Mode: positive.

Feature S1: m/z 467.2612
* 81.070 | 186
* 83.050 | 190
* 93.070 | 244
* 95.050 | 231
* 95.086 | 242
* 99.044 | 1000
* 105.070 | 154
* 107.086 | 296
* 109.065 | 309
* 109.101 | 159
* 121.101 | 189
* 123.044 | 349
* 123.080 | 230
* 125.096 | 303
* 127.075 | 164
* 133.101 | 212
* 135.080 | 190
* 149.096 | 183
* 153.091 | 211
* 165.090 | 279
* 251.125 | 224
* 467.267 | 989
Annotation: Fragments with one fitting formula: 127.075 C7H11O2+, 123.044 C7H7O2+, 109.101 C8H13+, 109.065 C7H9O+, 107.086 C8H11+, 105.070 C8H9+, 99.044 C5H7O2+, 95.086 C7H11+, 95.050 C6H7O+, 93.070 C7H9+, 83.050 C5H7O+, 81.070 C6H9+. Ranked ion formulas (unconfirmed): C23H40NaO8+ 0.33. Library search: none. Retention 239 s.

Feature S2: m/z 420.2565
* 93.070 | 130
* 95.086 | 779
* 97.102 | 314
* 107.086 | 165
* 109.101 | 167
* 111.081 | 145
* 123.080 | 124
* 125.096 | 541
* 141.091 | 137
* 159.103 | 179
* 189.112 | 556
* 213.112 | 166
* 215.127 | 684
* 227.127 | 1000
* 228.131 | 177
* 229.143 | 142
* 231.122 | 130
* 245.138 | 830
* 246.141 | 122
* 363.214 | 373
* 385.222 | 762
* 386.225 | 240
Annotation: Fragments with one fitting formula: 141.091 C8H13O2+, 111.081 C7H11O+, 109.101 C8H13+, 107.086 C8H11+, 97.102 C7H13+, 95.086 C7H11+, 93.070 C7H9+. No formula scored well. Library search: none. Retention 240 s.

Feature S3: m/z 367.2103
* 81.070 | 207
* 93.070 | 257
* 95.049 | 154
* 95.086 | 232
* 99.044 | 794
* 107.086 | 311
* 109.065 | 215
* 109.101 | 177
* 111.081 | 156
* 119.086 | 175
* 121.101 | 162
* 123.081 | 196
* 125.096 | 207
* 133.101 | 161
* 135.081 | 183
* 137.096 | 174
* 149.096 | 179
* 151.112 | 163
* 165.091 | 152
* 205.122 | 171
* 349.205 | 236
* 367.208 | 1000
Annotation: Fragments with one fitting formula: 151.112 C10H15O+, 137.096 C9H13O+, 119.086 C9H11+, 111.081 C7H11O+, 109.101 C8H13+, 109.065 C7H9O+, 107.086 C8H11+, 99.044 C5H7O2+, 95.086 C7H11+, 95.049 C6H7O+, 93.070 C7H9+, 81.070 C6H9+. Ranked ion formulas (unconfirmed): C20H31O6+ 0.40. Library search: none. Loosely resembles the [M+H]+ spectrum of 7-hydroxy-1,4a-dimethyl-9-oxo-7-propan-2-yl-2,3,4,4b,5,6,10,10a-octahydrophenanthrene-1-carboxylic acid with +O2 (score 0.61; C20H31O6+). Retention 241 s.

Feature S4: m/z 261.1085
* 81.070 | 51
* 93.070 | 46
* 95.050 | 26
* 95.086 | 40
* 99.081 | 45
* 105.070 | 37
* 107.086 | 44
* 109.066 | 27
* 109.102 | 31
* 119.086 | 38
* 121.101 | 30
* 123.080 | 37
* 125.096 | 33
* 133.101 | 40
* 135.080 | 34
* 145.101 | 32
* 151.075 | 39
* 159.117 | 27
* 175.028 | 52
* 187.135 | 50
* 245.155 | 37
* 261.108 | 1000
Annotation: Best ion formula, uncertain: C13H18NaO4+. A better scan would help confirm this. Confidence 0.65. Retention 241 s.
Annotated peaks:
261.108 = precursor
159.117 = C12H15+
151.075 = C9H11O2+
145.101 = C11H13+
119.086 = C9H11+
109.102 = C8H13+
107.086 = C8H11+
105.070 = C8H9+
99.081 = C6H11O+
95.086 = C7H11+
95.050 = C6H7O+
93.070 = C7H9+
81.070 = C6H9+

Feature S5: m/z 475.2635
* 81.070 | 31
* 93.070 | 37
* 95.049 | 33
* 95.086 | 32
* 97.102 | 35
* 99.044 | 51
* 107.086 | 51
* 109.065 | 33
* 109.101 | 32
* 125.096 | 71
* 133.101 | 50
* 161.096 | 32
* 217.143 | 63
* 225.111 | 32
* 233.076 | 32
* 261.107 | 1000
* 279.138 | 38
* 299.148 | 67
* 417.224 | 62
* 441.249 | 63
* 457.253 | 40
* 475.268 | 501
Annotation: Fragments with one fitting formula: 107.086 C8H11+, 99.044 C5H7O2+. No formula scored well. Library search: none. Retention 241 s.

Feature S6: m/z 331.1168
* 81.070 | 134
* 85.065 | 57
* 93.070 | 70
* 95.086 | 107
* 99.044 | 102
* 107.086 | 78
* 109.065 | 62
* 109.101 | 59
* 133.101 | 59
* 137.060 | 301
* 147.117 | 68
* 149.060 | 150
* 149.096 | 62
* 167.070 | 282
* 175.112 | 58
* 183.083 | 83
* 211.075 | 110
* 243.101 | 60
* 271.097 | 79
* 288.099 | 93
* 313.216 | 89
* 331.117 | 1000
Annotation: Likely formula C18H18O6 ([M+H]+, ion C18H19O6+). Confidence 0.81. Retention 242 s.
Annotated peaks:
331.117 = precursor
288.099 = C16H16O5+•
271.097 = C16H15O4+
243.101 = C15H15O3+
211.075 = C14H11O2+
175.112 = C12H15O+
167.070 = C9H11O3+
149.060 = C9H9O2+
147.117 = C11H15+
137.060 = C8H9O2+
109.101 = C8H13+
109.065 = C7H9O+
107.086 = C8H11+
99.044 = C5H7O2+
95.086 = C7H11+
93.070 = C7H9+
85.065 = C5H9O+
81.070 = C6H9+

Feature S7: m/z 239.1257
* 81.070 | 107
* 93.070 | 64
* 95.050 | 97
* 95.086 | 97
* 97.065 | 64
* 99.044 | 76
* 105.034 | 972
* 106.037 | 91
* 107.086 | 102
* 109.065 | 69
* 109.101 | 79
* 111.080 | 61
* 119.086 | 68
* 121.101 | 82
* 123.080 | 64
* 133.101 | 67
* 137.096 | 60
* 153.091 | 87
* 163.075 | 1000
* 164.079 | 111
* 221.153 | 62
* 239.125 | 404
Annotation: Likely formula C11H20O4 ([M+Na]+, ion C11H20NaO4+). Another ion of the same compound would help confirm this. Confidence 0.84. Retention 246 s.
Annotated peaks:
239.125 = precursor
137.096 = C9H13O+
119.086 = C9H11+
111.080 = C7H11O+
109.101 = C8H13+
109.065 = C7H9O+
107.086 = C8H11+
105.034 = C7H5O+
99.044 = C5H7O2+
97.065 = C6H9O+
95.086 = C7H11+
95.050 = C6H7O+
93.070 = C7H9+
81.070 = C6H9+

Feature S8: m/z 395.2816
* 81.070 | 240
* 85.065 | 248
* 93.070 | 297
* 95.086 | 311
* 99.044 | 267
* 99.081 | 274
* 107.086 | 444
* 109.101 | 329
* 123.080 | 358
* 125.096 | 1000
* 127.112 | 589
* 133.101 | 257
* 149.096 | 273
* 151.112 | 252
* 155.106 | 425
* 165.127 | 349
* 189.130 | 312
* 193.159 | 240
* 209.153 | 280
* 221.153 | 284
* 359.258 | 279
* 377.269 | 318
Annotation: Fragments with one fitting formula: 165.127 C11H17O+, 155.106 C9H15O2+, 151.112 C10H15O+, 127.112 C8H15O+, 109.101 C8H13+, 107.086 C8H11+, 99.081 C6H11O+, 99.044 C5H7O2+, 95.086 C7H11+, 93.070 C7H9+, 85.065 C5H9O+, 81.070 C6H9+. Ranked ion formulas (unconfirmed): C22H40N2O2P+ 0.10; C20H43O5S+ 0.08. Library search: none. Retention 246 s.

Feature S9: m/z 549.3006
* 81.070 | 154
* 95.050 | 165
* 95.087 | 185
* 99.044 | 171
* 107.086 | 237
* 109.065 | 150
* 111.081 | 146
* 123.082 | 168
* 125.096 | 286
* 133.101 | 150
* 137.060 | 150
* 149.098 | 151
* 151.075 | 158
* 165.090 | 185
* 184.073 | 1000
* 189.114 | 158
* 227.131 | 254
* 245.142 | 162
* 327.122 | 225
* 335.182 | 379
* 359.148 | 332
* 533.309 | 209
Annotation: Fragments with one fitting formula: 111.081 C7H11O+, 109.065 C7H9O+, 107.086 C8H11+, 99.044 C5H7O2+, 95.050 C6H7O+, 81.070 C6H9+. No formula scored well. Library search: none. Retention 246 s.

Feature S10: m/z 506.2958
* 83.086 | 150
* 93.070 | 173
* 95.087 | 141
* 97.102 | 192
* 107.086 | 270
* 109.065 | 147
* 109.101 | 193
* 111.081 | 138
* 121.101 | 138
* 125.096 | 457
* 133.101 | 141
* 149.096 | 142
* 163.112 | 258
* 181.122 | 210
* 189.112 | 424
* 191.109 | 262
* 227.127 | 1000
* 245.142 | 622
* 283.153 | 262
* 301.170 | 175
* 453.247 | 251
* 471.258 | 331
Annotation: Best ion formula, uncertain: C24H44NO10+. Confidence 0.88. Retention 246 s.
Annotated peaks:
471.258 = C24H39O9+
453.247 = C24H37O8+
283.153 = C15H23O5+
227.127 = C12H19O4+
189.112 = C9H17O4+
181.122 = C11H17O2+
163.112 = C11H15O+
111.081 = C7H11O+
109.101 = C8H13+
109.065 = C7H9O+
107.086 = C8H11+
97.102 = C7H13+
93.070 = C7H9+
83.086 = C6H11+

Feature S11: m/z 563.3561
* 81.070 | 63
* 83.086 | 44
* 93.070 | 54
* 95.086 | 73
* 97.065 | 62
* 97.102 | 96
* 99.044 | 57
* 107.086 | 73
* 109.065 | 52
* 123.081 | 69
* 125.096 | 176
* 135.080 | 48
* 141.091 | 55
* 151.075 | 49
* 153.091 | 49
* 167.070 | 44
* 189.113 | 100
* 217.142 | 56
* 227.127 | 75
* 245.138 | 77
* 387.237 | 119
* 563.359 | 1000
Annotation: Fragments with one fitting formula: 141.091 C8H13O2+, 109.065 C7H9O+, 107.086 C8H11+, 99.044 C5H7O2+, 97.102 C7H13+, 97.065 C6H9O+, 95.086 C7H11+, 93.070 C7H9+, 83.086 C6H11+, 81.070 C6H9+. No formula scored well. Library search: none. Retention 247 s.

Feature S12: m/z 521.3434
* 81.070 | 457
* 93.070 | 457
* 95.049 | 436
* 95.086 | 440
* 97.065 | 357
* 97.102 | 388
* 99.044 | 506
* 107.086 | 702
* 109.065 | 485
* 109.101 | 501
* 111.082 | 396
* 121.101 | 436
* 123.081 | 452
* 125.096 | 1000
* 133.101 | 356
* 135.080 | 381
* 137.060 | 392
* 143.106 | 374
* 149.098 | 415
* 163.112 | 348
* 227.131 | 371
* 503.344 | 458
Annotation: Fragments with one fitting formula: 163.112 C11H15O+, 143.106 C8H15O2+, 137.060 C8H9O2+, 109.101 C8H13+, 109.065 C7H9O+, 107.086 C8H11+, 99.044 C5H7O2+, 97.102 C7H13+, 97.065 C6H9O+, 95.086 C7H11+, 95.049 C6H7O+, 93.070 C7H9+, 81.070 C6H9+. Ranked ion formulas (unconfirmed): C25H49N2O9+ 0.17; C28H50NaO7+ 0.09. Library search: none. Retention 247 s.

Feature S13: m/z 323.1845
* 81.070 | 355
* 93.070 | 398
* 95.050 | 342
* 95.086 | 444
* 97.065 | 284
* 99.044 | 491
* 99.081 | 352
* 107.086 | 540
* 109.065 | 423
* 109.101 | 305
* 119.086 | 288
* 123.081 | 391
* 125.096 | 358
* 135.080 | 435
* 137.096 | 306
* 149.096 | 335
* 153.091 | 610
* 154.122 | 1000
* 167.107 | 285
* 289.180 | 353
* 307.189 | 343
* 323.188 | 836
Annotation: Fragments with one fitting formula: 154.122 C9H16NO+, 137.096 C9H13O+, 119.086 C9H11+, 109.101 C8H13+, 109.065 C7H9O+, 107.086 C8H11+, 99.081 C6H11O+, 99.044 C5H7O2+, 97.065 C6H9O+, 95.086 C7H11+, 95.050 C6H7O+, 93.070 C7H9+, 81.070 C6H9+. No formula scored well. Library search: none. Retention 247 s.

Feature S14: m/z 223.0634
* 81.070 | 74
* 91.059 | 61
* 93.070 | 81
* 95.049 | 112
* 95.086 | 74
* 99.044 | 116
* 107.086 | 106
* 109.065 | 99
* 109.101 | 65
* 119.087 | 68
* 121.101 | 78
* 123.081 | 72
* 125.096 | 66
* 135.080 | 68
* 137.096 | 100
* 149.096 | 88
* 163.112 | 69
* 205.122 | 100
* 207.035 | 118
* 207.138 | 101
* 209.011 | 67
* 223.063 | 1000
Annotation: Reads as inorganic or metal-containing ion. A better scan would help confirm this. Confidence 0.78. Retention 248 s.

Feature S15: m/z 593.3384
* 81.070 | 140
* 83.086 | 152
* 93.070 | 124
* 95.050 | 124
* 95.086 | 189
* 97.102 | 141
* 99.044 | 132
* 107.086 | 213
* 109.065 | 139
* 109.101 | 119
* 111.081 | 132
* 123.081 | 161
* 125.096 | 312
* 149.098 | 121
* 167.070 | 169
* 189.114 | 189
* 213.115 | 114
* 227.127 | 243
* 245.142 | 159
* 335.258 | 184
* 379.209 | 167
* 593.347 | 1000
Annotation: Fragments with one fitting formula: 111.081 C7H11O+, 109.101 C8H13+, 109.065 C7H9O+, 107.086 C8H11+, 99.044 C5H7O2+, 97.102 C7H13+, 95.086 C7H11+, 95.050 C6H7O+, 93.070 C7H9+, 81.070 C6H9+. No formula scored well. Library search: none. Retention 249 s.

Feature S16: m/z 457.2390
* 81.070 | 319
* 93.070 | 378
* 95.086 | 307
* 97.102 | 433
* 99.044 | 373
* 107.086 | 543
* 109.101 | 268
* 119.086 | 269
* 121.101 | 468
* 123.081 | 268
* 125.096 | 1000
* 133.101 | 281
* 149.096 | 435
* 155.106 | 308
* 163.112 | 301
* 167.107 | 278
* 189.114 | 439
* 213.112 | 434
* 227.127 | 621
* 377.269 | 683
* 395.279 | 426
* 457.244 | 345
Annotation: Fragments with one fitting formula: 163.112 C11H15O+, 155.106 C9H15O2+, 119.086 C9H11+, 109.101 C8H13+, 107.086 C8H11+, 99.044 C5H7O2+, 97.102 C7H13+, 95.086 C7H11+, 93.070 C7H9+. No formula scored well. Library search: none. Retention 249 s.

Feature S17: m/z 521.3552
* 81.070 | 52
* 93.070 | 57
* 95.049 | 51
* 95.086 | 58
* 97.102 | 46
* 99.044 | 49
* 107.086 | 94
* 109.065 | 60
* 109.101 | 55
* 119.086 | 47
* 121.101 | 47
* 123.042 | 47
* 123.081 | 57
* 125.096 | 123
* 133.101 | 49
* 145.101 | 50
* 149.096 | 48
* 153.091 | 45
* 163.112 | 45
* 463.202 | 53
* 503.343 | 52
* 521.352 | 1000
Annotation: Fragments with one fitting formula: 163.112 C11H15O+, 145.101 C11H13+, 119.086 C9H11+, 109.101 C8H13+, 109.065 C7H9O+, 107.086 C8H11+, 99.044 C5H7O2+, 97.102 C7H13+, 95.086 C7H11+, 95.049 C6H7O+, 93.070 C7H9+. No formula scored well. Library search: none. Retention 250 s.

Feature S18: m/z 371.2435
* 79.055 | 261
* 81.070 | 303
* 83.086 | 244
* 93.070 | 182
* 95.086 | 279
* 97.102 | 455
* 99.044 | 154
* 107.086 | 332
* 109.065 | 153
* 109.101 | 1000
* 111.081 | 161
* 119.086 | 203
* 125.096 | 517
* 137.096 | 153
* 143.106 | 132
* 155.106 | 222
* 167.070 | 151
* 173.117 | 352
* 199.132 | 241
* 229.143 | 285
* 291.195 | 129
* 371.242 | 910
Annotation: Ranked ion formulas (unconfirmed): C20H35O6+ 0.74; C21H31N4O2+ 0.21. Top candidate: [M+H]+ of C20H34O6. Under C20H35O6+: main product ions: 291.195 C18H27O3+, 229.143 C12H21O4+, 199.132 C11H19O3+, 173.117 C9H17O3+, 167.070 C9H11O3+, 155.106 C9H15O2+, 143.106 C8H15O2+, 137.096 C9H13O+, 119.086 C9H11+, 111.081 C7H11O+, 109.101 C8H13+, 109.065 C7H9O+, 107.086 C8H11+, 99.044 C5H7O2+, 97.102 C7H13+, 95.086 C7H11+, 93.070 C7H9+, 83.086 C6H11+, 81.070 C6H9+, 79.055 C6H7+. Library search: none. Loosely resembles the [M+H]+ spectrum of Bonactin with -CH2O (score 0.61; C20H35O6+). Retention 250 s.

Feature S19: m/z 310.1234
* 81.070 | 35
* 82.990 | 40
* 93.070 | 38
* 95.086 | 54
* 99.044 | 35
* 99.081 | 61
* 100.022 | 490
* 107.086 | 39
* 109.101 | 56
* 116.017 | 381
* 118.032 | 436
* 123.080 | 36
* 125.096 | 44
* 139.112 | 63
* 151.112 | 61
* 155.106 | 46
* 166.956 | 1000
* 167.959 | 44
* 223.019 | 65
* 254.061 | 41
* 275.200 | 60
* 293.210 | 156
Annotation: Fragments with one fitting formula: 151.112 C10H15O+, 139.112 C9H15O+, 109.101 C8H13+, 99.081 C6H11O+, 95.086 C7H11+. No formula scored well. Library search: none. Retention 250 s.

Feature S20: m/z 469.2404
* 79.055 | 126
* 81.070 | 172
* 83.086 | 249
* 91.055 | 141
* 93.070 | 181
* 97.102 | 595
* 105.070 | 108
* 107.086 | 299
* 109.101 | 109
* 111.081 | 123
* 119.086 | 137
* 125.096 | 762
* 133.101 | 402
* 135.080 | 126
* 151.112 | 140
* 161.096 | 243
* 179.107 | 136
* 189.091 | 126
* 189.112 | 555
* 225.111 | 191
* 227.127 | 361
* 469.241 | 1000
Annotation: Best ion formula, uncertain: C22H38NaO9+. Retention 251 s.
Annotated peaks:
469.241 = precursor
227.127 = C12H19O4+
189.112 = C9H17O4+
189.091 = C12H13O2+
179.107 = C11H15O2+
161.096 = C11H13O+
151.112 = C10H15O+
119.086 = C9H11+
111.081 = C7H11O+
109.101 = C8H13+
107.086 = C8H11+
105.070 = C8H9+
97.102 = C7H13+
93.070 = C7H9+
91.055 = C7H7+
83.086 = C6H11+
81.070 = C6H9+
79.055 = C6H7+

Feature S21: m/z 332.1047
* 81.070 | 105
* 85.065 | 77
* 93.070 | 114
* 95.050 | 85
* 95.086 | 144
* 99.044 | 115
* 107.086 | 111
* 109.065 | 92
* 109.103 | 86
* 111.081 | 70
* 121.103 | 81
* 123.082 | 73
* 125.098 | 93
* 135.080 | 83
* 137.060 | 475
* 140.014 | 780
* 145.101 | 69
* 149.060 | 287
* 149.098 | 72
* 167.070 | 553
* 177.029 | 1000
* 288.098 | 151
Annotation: Fragments with one fitting formula: 145.101 C11H13+, 111.081 C7H11O+, 109.065 C7H9O+, 107.086 C8H11+, 99.044 C5H7O2+, 95.086 C7H11+, 95.050 C6H7O+, 93.070 C7H9+, 85.065 C5H9O+. No formula scored well. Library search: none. Retention 251 s.

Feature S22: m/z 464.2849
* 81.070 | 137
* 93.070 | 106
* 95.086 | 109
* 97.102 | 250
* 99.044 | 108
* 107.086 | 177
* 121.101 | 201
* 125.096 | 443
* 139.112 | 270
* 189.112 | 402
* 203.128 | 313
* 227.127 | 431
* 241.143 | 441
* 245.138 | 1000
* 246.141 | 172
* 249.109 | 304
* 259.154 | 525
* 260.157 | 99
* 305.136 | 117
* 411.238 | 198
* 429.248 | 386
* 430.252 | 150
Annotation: Best ion formula, uncertain: C22H42NO9+. Retention 252 s.
Annotated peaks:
429.248 = C22H37O8+
411.238 = C22H35O7+
259.154 = C13H23O5+
245.138 = C12H21O5+
241.143 = C13H21O4+
227.127 = C12H19O4+
203.128 = C10H19O4+
189.112 = C9H17O4+
139.112 = C9H15O+
107.086 = C8H11+
99.044 = C5H7O2+
97.102 = C7H13+
95.086 = C7H11+
93.070 = C7H9+
81.070 = C6H9+

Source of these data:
Source given for the study: drinking fountain
Mass spectrometer: Q Exactive
Preparation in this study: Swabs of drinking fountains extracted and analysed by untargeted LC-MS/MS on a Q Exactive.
Material: drinking fountain swab
Setting: public drinking fountain
Dataset: Wide MS Course Human Habitat Group 5
